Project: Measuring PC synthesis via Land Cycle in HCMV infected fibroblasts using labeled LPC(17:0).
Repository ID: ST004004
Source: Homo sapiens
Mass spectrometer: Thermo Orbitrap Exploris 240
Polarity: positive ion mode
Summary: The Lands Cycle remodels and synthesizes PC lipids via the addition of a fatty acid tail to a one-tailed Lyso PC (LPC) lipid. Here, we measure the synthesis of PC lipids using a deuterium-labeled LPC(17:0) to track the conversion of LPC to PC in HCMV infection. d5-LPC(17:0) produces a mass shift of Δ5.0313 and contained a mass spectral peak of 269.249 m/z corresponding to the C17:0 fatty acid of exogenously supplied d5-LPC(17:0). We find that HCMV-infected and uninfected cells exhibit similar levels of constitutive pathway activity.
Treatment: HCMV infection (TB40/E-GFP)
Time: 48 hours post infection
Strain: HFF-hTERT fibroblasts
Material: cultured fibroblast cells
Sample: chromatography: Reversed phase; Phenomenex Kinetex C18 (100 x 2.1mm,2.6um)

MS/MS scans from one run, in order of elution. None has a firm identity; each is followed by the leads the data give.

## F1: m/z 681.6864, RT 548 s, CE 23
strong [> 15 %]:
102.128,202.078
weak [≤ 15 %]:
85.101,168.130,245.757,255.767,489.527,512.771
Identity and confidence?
Ion formula probably C43H89N2O3+. This ion alone may not settle the call. (p = 0.70).
Peak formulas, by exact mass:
- 85.101 C6H13+
- 102.128 C6H16N+

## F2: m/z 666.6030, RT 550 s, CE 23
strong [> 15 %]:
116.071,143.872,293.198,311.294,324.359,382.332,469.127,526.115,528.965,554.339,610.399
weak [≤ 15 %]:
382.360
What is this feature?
Ion formula probably C41H80NO5+. (p = 0.81).
Peak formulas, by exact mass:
- 293.198 C17H27NO3+•
- 311.294 C20H39O2+
- 382.332 C23H44NO3+

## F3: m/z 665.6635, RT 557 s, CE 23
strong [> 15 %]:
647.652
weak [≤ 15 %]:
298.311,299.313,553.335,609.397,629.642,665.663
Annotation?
The ion is C43H86NO3+. What was isolated is the M+1 isotope of that ion.
